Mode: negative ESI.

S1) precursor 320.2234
59.014: 18.7 (C2H3O2-)
71.014: 1.5
277.217: 100.0 (C18H29O2-)
Interpretation: Ion formula probably C19H30NO3-. (p = 0.62). CE 27.5.

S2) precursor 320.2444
59.014: 100.0 (C2H3O2-)
71.014: 2.8
141.017: 2.4
161.046: 3.7
Interpretation: Ion C16H34NO5-, likely [M-H]- of C16H35NO5; structure open. (p = 0.71). CE 27.5.
Chance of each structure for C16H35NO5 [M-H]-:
- 30% 6-(decylamino)hexane-1,2,3,4,5-pentol, CCCCCCCCCCNCC(O)C(O)C(O)C(O)CO
- 70% something else

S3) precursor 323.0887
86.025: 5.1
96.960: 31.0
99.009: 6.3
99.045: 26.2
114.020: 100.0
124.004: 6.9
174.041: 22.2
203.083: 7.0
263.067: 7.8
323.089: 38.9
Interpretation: Fragments with one fitting formula: 114.020 C4H4NO3-, 99.045 C5H7O2-, 99.009 C4H3O3-, 86.025 C3H4NO2-. CE 27.5.

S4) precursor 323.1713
59.014: 100.0 (C2H3O2-)
71.014: 2.6
96.960: 4.7
101.025: 2.4
161.046: 1.3
241.146: 1.2
263.150: 3.5
Interpretation: Ion C14H27O8-, likely [M+CH3COO]- of C12H24O6; structure open. (p = 0.89). CE 27.5.

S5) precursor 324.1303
59.014: 50.0 (C2H3O2-)
71.014: 48.0 (C3H3O2-)
73.030: 16.9 (C3H5O2-)
85.030: 24.7 (C4H5O2-)
101.024: 35.8 (C4H5O3-)
102.056: 40.0 (C4H8NO2-)
113.024: 23.5 (C5H5O3-)
130.087: 22.3 (C6H12NO2-)
161.046: 28.9 (C6H9O5-)
264.109: 100.0 (C10H18NO7-)
Interpretation: Ion formula probably C12H22NO9-. (p = 0.67). CE 27.5.

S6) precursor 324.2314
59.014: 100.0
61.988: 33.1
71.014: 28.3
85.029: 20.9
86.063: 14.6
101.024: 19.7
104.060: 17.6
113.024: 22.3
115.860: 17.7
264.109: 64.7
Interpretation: Fragments with one fitting formula: 113.024 C5H5O3-, 101.024 C4H5O3-, 85.029 C4H5O2-, 71.014 C3H3O2-, 59.014 C2H3O2-. CE 27.5.

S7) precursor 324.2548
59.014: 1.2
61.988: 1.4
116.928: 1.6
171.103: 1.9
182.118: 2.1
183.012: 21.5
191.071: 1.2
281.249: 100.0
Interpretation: Losses from the precursor: HNCO to 281.249. Tentative formulas, best first: C19H34NO3- 0.70. Top candidate: [M-H]- of C19H35NO3. CE 27.5.

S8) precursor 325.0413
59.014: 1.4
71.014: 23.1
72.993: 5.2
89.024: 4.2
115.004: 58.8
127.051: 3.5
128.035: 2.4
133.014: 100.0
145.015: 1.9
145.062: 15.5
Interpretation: Fragments with one fitting formula: 145.062 C5H9N2O3-, 115.004 C4H3O4-, 72.993 C2HO3-, 71.014 C3H3O2-. CE 27.5.

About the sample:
Species named by the depositors: Manihot esculenta
MS platform: Q Exactive
Dataset: Reference metabolome of Manihot esculenta, several tissues, redundant spectra removed
